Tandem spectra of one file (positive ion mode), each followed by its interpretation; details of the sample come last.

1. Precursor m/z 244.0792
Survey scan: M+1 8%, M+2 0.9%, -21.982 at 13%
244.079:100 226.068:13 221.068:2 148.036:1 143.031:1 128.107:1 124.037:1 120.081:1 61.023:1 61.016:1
[M+Na]+ of C8H15NO6; best candidate, uncertain: N-Acetyl-D-Mannosamine, CC(=O)NC(C=O)C(O)C(O)C(O)CO. Likely class: Organooxygen compounds. (p = 0.68). Retention 3.1 min. Collision energy 32.
Structure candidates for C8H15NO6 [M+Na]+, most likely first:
- N-Acetyl-D-Mannosamine, CC(=O)NC(C=O)C(O)C(O)C(O)CO (68%)
- N-acetylglucosamine, CC(=O)NC1C(O)OC(CO)C(O)C1O (7%)
- not listed (25%)
Fragment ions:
- 124.037 C4H7NNaO2+ (loss of C4H8O4)
- 143.031 C4H8NaO4+ (loss of C4H7NO2)
- 226.068 C8H13NNaO5+ (loss of H2O)
- 244.079 precursor

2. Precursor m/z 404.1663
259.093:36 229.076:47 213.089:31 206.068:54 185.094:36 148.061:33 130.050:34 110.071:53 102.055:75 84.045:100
Tentative composition C16H26N3O9+. (p = 0.57) The spectrum may be mixed. Retention 3.2 min. Collision energy 32.
Fragment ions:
- 84.045 C4H6NO+
- 102.055 C4H8NO2+
- 110.071 C5H8N3+
- 130.050 C5H8NO3+
- 148.061 C5H10NO4+
- 259.093 C10H15N2O6+ (loss of C6H11NO3)

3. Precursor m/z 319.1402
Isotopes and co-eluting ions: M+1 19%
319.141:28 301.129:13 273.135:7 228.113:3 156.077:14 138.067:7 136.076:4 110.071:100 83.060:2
[M+H]+ of C15H18N4O4; probably YH dipeptide, NC(Cc1ccc(O)cc1)C(=O)NC(Cc1cnc[nH]1)C(=O)O or a near isomer. Likely class: Carboxylic acids and derivatives. (p = 0.75). Retention 3.0 min. Collision energy 32.
Structure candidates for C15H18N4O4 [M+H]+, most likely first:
- YH dipeptide, NC(Cc1ccc(O)cc1)C(=O)NC(Cc1cnc[nH]1)C(=O)O (75%)
- not listed (25%)
Fragment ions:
- 110.071 C5H8N3+
- 138.067 C6H8N3O+ (loss of C9H11NO3)
- 156.077 C6H10N3O2+ (loss of C9H9NO2)
- 273.135 C14H17N4O2+ (loss of CH2O2)
- 301.129 C15H17N4O3+ (loss of H2O)
- 319.141 precursor

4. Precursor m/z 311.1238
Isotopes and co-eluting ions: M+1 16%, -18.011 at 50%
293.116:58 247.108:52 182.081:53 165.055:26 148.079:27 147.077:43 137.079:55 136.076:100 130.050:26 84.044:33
Tentatively alpha-Glutamyl-Tyrosine, NC(CCC(=O)O)C(=O)NC(Cc1ccc(O)cc1)C(=O)O or a related isomer (C14H18N2O6, [M+H]+). Likely class: Carboxylic acids and derivatives. (p = 0.69). Retention 3.1 min. Collision energy 32.
Structure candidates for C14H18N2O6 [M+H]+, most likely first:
- alpha-Glutamyl-Tyrosine, NC(CCC(=O)O)C(=O)NC(Cc1ccc(O)cc1)C(=O)O (69%)
- Glutamyltyrosine, NC(CCC(=O)NC(Cc1ccc(O)cc1)C(=O)O)C(=O)O (4%)
- not listed (27%)
Fragment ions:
- 84.044 C4H6NO+
- 130.050 C5H8NO3+ (loss of C9H11NO3)
- 136.076 C8H10NO+ (loss of C6H9NO5)
- 147.077 C5H11N2O3+ (loss of C9H8O3)
- 165.055 C9H9O3+ (loss of C5H10N2O3)
- 182.081 C9H12NO3+ (loss of C5H7NO3)
- 247.108 C13H15N2O3+ (loss of CH2O2 + H2O)

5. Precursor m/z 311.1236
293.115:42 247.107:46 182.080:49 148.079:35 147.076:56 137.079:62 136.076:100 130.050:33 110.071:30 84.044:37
[M+H]+ of C14H18N2O6; probably alpha-Glutamyl-Tyrosine, NC(CCC(=O)O)C(=O)NC(Cc1ccc(O)cc1)C(=O)O or a near isomer. Likely class: Carboxylic acids and derivatives. (p = 0.81) The spectrum may be mixed. Retention 3.2 min. Collision energy 32.
Structure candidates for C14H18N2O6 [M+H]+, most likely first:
- alpha-Glutamyl-Tyrosine, NC(CCC(=O)O)C(=O)NC(Cc1ccc(O)cc1)C(=O)O (13%)
- not listed (87%)
Fragment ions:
- 84.044 C4H6NO+
- 130.050 C5H8NO3+ (loss of C9H11NO3)
- 136.076 C8H10NO+ (loss of C6H9NO5)
- 147.076 C5H11N2O3+ (loss of C9H8O3)
- 182.080 C9H12NO3+ (loss of C5H7NO3)
- 247.107 C13H15N2O3+ (loss of CH2O2 + H2O)
- 293.115 C14H17N2O5+ (loss of H2O)

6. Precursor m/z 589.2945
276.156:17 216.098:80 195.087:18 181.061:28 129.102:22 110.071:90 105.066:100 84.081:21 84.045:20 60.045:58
Ion C23H41N8O10+, likely [M+H]+ of C23H40N8O10; structure open. Likely class: Polypeptides. A better scan would help confirm this. (p = 0.90) The spectrum may be mixed. Retention 3.3 min. Collision energy 32.
Fragment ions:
- 60.045 C2H6NO+
- 84.045 C4H6NO+
- 84.081 C5H10N+
- 105.066 C3H9N2O2+
- 110.071 C5H8N3+
- 129.102 C6H13N2O+
- 181.061 C8H9N2O3+
- 216.098 C8H14N3O4+
- 276.156 C11H22N3O5+

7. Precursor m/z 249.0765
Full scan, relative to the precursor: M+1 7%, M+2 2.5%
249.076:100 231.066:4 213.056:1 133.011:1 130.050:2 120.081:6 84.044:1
Mass differences fit H2O to 231.066, 2 H2O to 213.056. Low-mass fragments fit 130.050 C5H8NO3+, 84.044 C4H6NO+. No confident formula. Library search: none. Retention 3.2 min. Collision energy 32.

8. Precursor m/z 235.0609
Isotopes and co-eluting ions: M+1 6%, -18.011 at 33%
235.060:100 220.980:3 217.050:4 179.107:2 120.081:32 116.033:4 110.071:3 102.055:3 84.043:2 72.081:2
Mass differences fit H2O to 217.050. Low-mass fragments fit 110.071 C5H8N3+, 102.055 C4H8NO2+, 72.081 C4H10N+. No confident formula. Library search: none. Retention 3.0 min. Collision energy 32.

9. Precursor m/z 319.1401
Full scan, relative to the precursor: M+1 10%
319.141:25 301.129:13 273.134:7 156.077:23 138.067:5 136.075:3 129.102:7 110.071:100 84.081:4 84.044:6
Tentatively histidyltyrosine, NC(Cc1cnc[nH]1)C(=O)NC(Cc1ccc(O)cc1)C(=O)O or a related isomer (C15H18N4O4, [M+H]+). Likely class: Carboxylic acids and derivatives. (p = 0.52). Retention 3.1 min. Collision energy 32.
Structure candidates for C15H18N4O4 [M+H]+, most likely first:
- histidyltyrosine, NC(Cc1cnc[nH]1)C(=O)NC(Cc1ccc(O)cc1)C(=O)O (35%)
- not listed (65%)
Fragment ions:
- 84.044 C4H6NO+
- 84.081 C5H10N+
- 110.071 C5H8N3+
- 129.102 C6H13N2O+ (loss of C9H6N2O3)
- 138.067 C6H8N3O+ (loss of C9H11NO3)
- 156.077 C6H10N3O2+ (loss of C9H9NO2)
- 273.134 C14H17N4O2+ (loss of CH2O2)
- 301.129 C15H17N4O3+ (loss of H2O)
- 319.141 precursor

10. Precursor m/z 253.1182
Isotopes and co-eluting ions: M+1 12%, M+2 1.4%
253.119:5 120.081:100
[M+H]+ of C12H16N2O4; probably H-Phe-Ser-OH, NC(Cc1ccccc1)C(=O)NC(CO)C(=O)O or a near isomer. Likely class: Carboxylic acids and derivatives. (p = 0.79). Retention 3.2 min. Collision energy 32.
Structure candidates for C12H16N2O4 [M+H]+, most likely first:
- H-Phe-Ser-OH, NC(Cc1ccccc1)C(=O)NC(CO)C(=O)O (79%)
- not listed (21%)
Fragment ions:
- 120.081 C8H10N+ (loss of C4H7NO4)
- 253.119 precursor

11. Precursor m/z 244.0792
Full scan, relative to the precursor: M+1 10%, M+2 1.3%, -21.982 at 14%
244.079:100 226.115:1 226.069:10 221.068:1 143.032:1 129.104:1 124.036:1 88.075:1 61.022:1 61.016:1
[M+Na]+ of C8H15NO6; best candidate, uncertain: N-Acetyl-D-Mannosamine, CC(=O)NC(C=O)C(O)C(O)C(O)CO. Likely class: Organooxygen compounds. (p = 0.67). Retention 3.0 min. Collision energy 32.
Structure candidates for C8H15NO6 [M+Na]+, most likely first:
- N-Acetyl-D-Mannosamine, CC(=O)NC(C=O)C(O)C(O)C(O)CO (67%)
- N-acetylglucosamine, CC(=O)NC1C(O)OC(CO)C(O)C1O (7%)
- not listed (26%)
Fragment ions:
- 88.075 C4H10NO+ (loss of C4H5NaO5)
- 124.036 C4H7NNaO2+ (loss of C4H8O4)
- 143.032 C4H8NaO4+ (loss of C4H7NO2)
- 226.069 C8H13NNaO5+ (loss of H2O)
- 244.079 precursor

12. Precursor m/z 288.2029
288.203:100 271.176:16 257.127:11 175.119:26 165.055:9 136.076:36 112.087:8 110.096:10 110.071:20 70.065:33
Tentatively CCC(C)C(NC(=O)C(N)CCCN=C(N)N)C(=O)O or a related isomer (C12H25N5O3, [M+H]+). Likely class: Carboxylic acids and derivatives. (p = 0.50) The spectrum may be mixed. Retention 3.1 min. Collision energy 32.
Fragment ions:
- 70.065 C4H8N+
- 110.071 C5H8N3+ (loss of C7H18N2O3)
- 110.096 C7H12N+ (loss of C5H14N4O3)
- 112.087 C5H10N3+ (loss of C7H16N2O3)
- 136.076 C8H10NO+ (loss of C4H16N4O2)
- 175.119 C6H15N4O2+ (loss of C6H11NO)
- 271.176 C12H23N4O3+ (loss of NH3)
- 288.203 precursor

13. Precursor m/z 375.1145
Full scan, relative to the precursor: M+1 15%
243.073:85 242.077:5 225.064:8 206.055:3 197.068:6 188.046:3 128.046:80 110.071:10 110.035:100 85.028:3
Likely Nc1c(C(=O)NC(CC(=O)O)C(=O)O)ncn1C1OC(CO)C(O)C1O (C13H18N4O9, [M+H]+). Likely class: Purine nucleosides. (p = 0.74). Retention 3.0 min. Collision energy 32.
Structure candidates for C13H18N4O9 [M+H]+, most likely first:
- Nc1c(C(=O)NC(CC(=O)O)C(=O)O)ncn1C1OC(CO)C(O)C1O (74%)
- not listed (26%)
Fragment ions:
- 110.035 C4H4N3O+
- 110.071 C5H8N3+
- 128.046 C4H6N3O2+
- 242.077 C9H12N3O5+ (piece *C(=O)c1ncn(C2OC(CO)C(O)C2O)c1N)
- 243.073 C8H11N4O5+ (piece *n1cnc(C(=O)NC(CC(=O)O)C(=O)O)c1N)

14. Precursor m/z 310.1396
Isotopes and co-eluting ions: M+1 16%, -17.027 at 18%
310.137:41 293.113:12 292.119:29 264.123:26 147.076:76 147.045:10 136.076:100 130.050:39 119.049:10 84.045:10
[M+H]+ of C14H19N3O5; probably tyrosylglutamine, NC(=O)CCC(NC(=O)C(N)Cc1ccc(O)cc1)C(=O)O or a near isomer. Likely class: Carboxylic acids and derivatives. (p = 0.75). Retention 3.1 min. Collision energy 32.
Structure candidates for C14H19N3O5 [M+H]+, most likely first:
- tyrosylglutamine, NC(=O)CCC(NC(=O)C(N)Cc1ccc(O)cc1)C(=O)O (75%)
- not listed (25%)
Fragment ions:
- 84.045 C4H6NO+
- 119.049 C8H7O+ (loss of C6H13N3O4)
- 130.050 C5H8NO3+ (loss of C9H12N2O2)
- 136.076 C8H10NO+ (loss of C6H10N2O4)
- 147.076 C5H11N2O3+ (loss of C9H9NO2)
- 293.113 C14H17N2O5+ (loss of NH3)
- 310.137 precursor

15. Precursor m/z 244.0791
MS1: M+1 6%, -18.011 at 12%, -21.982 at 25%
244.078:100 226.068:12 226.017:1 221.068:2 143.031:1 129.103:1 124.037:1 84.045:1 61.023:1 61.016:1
[M+Na]+ of C8H15NO6; best candidate, uncertain: N-Acetyl-D-Mannosamine, CC(=O)NC(C=O)C(O)C(O)C(O)CO. Likely class: Organooxygen compounds. (p = 0.68). Retention 3.1 min. Collision energy 32.
Structure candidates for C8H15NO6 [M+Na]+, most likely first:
- N-Acetyl-D-Mannosamine, CC(=O)NC(C=O)C(O)C(O)C(O)CO (68%)
- N-acetylglucosamine, CC(=O)NC1C(O)OC(CO)C(O)C1O (7%)
- not listed (25%)
Fragment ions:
- 84.045 C4H6NO+ (loss of C4H9NaO5)
- 124.037 C4H7NNaO2+ (loss of C4H8O4)
- 143.031 C4H8NaO4+ (loss of C4H7NO2)
- 226.068 C8H13NNaO5+ (loss of H2O)
- 244.078 precursor

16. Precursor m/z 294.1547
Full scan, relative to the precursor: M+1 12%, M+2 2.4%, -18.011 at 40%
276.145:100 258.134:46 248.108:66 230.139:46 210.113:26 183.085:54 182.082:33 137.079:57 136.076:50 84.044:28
Tentatively CC(C)CC(NC(C=O)C(O)C(O)C(O)CO)C(=O)O or a related isomer (C12H23NO7, [M+H]+). (p = 0.50). Retention 3.0 min. Collision energy 32.
Structure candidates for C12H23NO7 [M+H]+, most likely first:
- CC(C)CC(NC(C=O)C(O)C(O)C(O)CO)C(=O)O (13%)
- not listed (87%)
Fragment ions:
- 84.044 C4H6NO+
- 136.076 C8H10NO+ (loss of C4H14O6)
- 182.082 C9H12NO3+ (loss of C3H12O4)
- 210.113 C11H16NO3+ (loss of CH8O4)
- 230.139 C11H20NO4+ (loss of CH2O2 + H2O)
- 258.134 C12H20NO5+ (loss of 2 H2O)
- 276.145 C12H22NO6+ (loss of H2O)

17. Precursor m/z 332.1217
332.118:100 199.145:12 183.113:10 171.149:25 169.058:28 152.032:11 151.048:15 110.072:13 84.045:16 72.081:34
Low-mass fragments fit 110.072 C5H8N3+, 84.045 C4H6NO+, 72.081 C4H10N+. Often a marker: 110.072 (histidine immonium), 84.045 (glutamate or glutamine fragment); isomers are possible. Formula candidates: C14H19N3NaO5+ (score 0.22, explains 76%). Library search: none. The spectrum may be mixed. Retention 3.3 min. Collision energy 32.

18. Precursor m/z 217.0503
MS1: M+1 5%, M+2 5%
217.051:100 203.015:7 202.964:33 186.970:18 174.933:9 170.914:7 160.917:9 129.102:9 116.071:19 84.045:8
Low-mass fragments fit 84.045 C4H6NO+. Often a marker: 84.045 (glutamate or glutamine fragment); isomers are possible. No confident formula. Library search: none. Retention 3.3 min. Collision energy 32.

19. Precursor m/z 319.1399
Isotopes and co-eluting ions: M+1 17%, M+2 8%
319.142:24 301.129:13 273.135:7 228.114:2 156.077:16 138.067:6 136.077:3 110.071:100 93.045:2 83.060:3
Tentatively histidyltyrosine, NC(Cc1cnc[nH]1)C(=O)NC(Cc1ccc(O)cc1)C(=O)O or a related isomer (C15H18N4O4, [M+H]+). Likely class: Carboxylic acids and derivatives. (p = 0.52). Retention 3.3 min. Collision energy 32.
Structure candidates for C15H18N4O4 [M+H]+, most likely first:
- histidyltyrosine, NC(Cc1cnc[nH]1)C(=O)NC(Cc1ccc(O)cc1)C(=O)O (35%)
- not listed (65%)
Fragment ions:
- 110.071 C5H8N3+
- 138.067 C6H8N3O+ (loss of C9H11NO3)
- 156.077 C6H10N3O2+ (loss of C9H9NO2)
- 273.135 C14H17N4O2+ (loss of CH2O2)
- 301.129 C15H17N4O3+ (loss of H2O)
- 319.142 precursor

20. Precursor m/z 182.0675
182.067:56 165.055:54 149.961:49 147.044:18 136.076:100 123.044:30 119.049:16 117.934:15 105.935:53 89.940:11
The ion is C6H8N5O2+. A better scan would help confirm this. Some main peaks are unassigned, so the spectrum may be mixed. The spectrum may be mixed. Retention 3.1 min. Collision energy 32.

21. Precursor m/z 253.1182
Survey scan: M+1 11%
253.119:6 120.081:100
[M+H]+ of C12H16N2O4; probably H-Phe-Ser-OH, NC(Cc1ccccc1)C(=O)NC(CO)C(=O)O or a near isomer. Likely class: Carboxylic acids and derivatives. (p = 0.72). Retention 3.3 min. Collision energy 32.
Structure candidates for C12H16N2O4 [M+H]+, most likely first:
- H-Phe-Ser-OH, NC(Cc1ccccc1)C(=O)NC(CO)C(=O)O (72%)
- not listed (28%)
Fragment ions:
- 120.081 C8H10N+ (loss of C4H7NO4)
- 253.119 precursor

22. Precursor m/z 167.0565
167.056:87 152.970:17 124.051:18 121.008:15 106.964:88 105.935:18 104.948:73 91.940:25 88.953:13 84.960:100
Reads as inorganic or metal-containing ion. (p = 0.80) The spectrum may be mixed. Retention 3.2 min. Collision energy 32.

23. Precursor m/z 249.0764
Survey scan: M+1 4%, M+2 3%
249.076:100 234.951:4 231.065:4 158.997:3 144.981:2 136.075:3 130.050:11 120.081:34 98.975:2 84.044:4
Mass differences fit H2O to 231.065. Low-mass fragments fit 130.050 C5H8NO3+, 84.044 C4H6NO+. No confident formula. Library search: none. Retention 3.3 min. Collision energy 32.

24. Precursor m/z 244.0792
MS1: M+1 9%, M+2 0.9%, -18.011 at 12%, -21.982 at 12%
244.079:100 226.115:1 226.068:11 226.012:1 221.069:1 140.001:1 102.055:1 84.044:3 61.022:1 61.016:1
Ion C8H15NNaO6+, likely [M+Na]+ of C8H15NO6; structure open. Likely class: Organooxygen compounds. A better scan would help confirm this. (p = 0.93). Retention 3.2 min. Collision energy 32.
Fragment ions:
- 84.044 C4H6NO+ (loss of C4H9NaO5)
- 102.055 C4H8NO2+ (loss of C4H7NaO4)
- 226.068 C8H13NNaO5+ (loss of H2O)
- 244.079 precursor

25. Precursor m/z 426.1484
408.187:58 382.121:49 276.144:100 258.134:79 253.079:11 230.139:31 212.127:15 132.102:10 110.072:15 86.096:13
Ion C16H25N3NaO9+, likely [M+Na]+ of C16H25N3O9; structure open. This ion alone may not settle the call. (p = 0.72) The spectrum may be mixed. Retention 3.2 min. Collision energy 32.
Fragment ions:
- 86.096 C5H12N+
- 110.072 C5H8N3+
- 132.102 C6H14NO2+
- 230.139 C11H20NO4+ (loss of C5H5N2NaO5)
- 253.079 C9H14N2NaO5+ (loss of C7H11NO4)
- 258.134 C12H20NO5+ (loss of C4H5N2NaO4)
- 276.144 C12H22NO6+ (loss of C4H3N2NaO3)

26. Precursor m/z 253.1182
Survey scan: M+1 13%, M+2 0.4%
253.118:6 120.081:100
[M+H]+ of C12H16N2O4; probably H-Phe-Ser-OH, NC(Cc1ccccc1)C(=O)NC(CO)C(=O)O or a near isomer. Likely class: Carboxylic acids and derivatives. (p = 0.79). Retention 3.0 min. Collision energy 32.
Structure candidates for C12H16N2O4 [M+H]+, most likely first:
- H-Phe-Ser-OH, NC(Cc1ccccc1)C(=O)NC(CO)C(=O)O (79%)
- not listed (21%)
Fragment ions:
- 120.081 C8H10N+ (loss of C4H7NO4)
- 253.118 precursor

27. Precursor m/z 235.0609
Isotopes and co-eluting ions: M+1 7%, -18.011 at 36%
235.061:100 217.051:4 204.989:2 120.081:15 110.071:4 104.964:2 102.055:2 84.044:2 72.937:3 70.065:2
Mass differences fit H2O to 217.051. Low-mass fragments fit 102.055 C4H8NO2+, 84.044 C4H6NO+, 70.065 C4H8N+. Often a marker: 70.065 (proline immonium); isomers are possible. No confident formula. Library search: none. Retention 3.1 min. Collision energy 32.

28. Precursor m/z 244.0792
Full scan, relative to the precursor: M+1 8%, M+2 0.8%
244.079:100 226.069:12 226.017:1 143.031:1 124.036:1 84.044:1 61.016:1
[M+Na]+ of C8H15NO6; best candidate, uncertain: N-Acetyl-D-Mannosamine, CC(=O)NC(C=O)C(O)C(O)C(O)CO. Likely class: Organooxygen compounds. (p = 0.68). Retention 3.3 min. Collision energy 32.
Structure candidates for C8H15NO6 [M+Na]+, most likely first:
- N-Acetyl-D-Mannosamine, CC(=O)NC(C=O)C(O)C(O)C(O)CO (68%)
- N-acetylglucosamine, CC(=O)NC1C(O)OC(CO)C(O)C1O (7%)
- not listed (25%)
Fragment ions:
- 84.044 C4H6NO+ (loss of C4H9NaO5)
- 124.036 C4H7NNaO2+ (loss of C4H8O4)
- 143.031 C4H8NaO4+ (loss of C4H7NO2)
- 226.069 C8H13NNaO5+ (loss of H2O)
- 244.079 precursor

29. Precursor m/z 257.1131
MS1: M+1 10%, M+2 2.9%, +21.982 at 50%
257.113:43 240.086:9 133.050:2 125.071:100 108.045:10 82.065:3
[M+H]+ of C11H16N2O5; best candidate, uncertain: 1-(beta-Ribofuranosyl)-1,4-dihydronicotinamide, NC(=O)C1=CN(C2OC(CO)C(O)C2O)C=CC1. (p = 0.56). Retention 3.0 min. Collision energy 32.
Structure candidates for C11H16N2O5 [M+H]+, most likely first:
- 1-(beta-Ribofuranosyl)-1,4-dihydronicotinamide, NC(=O)C1=CN(C2OC(CO)C(O)C2O)C=CC1 (56%)
- NC(=O)C1=CN(C2(O)COC(CO)C2O)C=CC1 (3%)
- not listed (41%)
Fragment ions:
- 108.045 C6H6NO+ (loss of C5H11NO4)
- 125.071 C6H9N2O+ (loss of C5H8O4)
- 240.086 C11H14NO5+ (loss of NH3)
- 257.113 precursor

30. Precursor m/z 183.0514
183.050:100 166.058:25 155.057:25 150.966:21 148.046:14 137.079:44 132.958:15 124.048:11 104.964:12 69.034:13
Mass differences fit CO to 155.057. No confident formula. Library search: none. The spectrum may be mixed. Retention 3.2 min. Collision energy 32.

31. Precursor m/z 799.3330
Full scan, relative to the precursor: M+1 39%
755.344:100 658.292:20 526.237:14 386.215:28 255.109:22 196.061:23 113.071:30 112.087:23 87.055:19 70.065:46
Mass differences fit CO2 to 755.344. Low-mass fragments fit 113.071 C5H9N2O+, 112.087 C5H10N3+, 87.055 C3H7N2O+, 70.065 C4H8N+. Often a marker: 70.065 (proline immonium); isomers are possible. No confident formula. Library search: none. Retention 3.2 min. Collision energy 32.

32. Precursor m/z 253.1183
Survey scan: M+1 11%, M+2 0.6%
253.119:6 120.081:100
[M+H]+ of C12H16N2O4; probably H-Phe-Ser-OH, NC(Cc1ccccc1)C(=O)NC(CO)C(=O)O or a near isomer. Likely class: Carboxylic acids and derivatives. (p = 0.79). Retention 3.1 min. Collision energy 32.
Structure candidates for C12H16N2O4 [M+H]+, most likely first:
- H-Phe-Ser-OH, NC(Cc1ccccc1)C(=O)NC(CO)C(=O)O (79%)
- not listed (21%)
Fragment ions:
- 120.081 C8H10N+ (loss of C4H7NO4)
- 253.119 precursor

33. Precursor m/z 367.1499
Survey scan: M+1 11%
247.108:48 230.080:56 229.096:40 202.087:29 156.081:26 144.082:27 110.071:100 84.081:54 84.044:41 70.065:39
The ion is C17H23N2O7+. A better scan would help confirm this. (p = 0.96). Retention 3.2 min. Collision energy 32.
Fragment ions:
- 70.065 C4H8N+
- 84.044 C4H6NO+
- 84.081 C5H10N+
- 144.082 C10H10N+
- 156.081 C11H10N+
- 202.087 C12H12NO2+ (loss of C5H11NO5)
- 247.108 C13H15N2O3+ (loss of C4H8O4)

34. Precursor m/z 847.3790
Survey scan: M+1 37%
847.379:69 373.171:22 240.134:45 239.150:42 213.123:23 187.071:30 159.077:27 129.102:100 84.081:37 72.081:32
Ion C33H55N10O16+, likely [M+H]+ of C33H54N10O16; structure open. Likely class: Carboxylic acids and derivatives. (p = 0.84). Retention 3.0 min. Collision energy 32.
Fragment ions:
- 72.081 C4H10N+
- 84.081 C5H10N+
- 129.102 C6H13N2O+
- 159.077 C6H11N2O3+
- 187.071 C7H11N2O4+
- 213.123 C10H17N2O3+
- 240.134 C11H18N3O3+
- 847.379 precursor

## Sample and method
Organism: Homo sapiens
Mass spectrometer: Thermo Q Exactive HF-X Orbitrap
Sample: clinical group: low semen quality; birth outcome: Not-live birth; material: seminal plasma; chromatography: Reversed phase; Acquity UPLC HSS T3 C18 (100 x 2.1mm, 1.8um); seminal quality: LSQ
Dataset: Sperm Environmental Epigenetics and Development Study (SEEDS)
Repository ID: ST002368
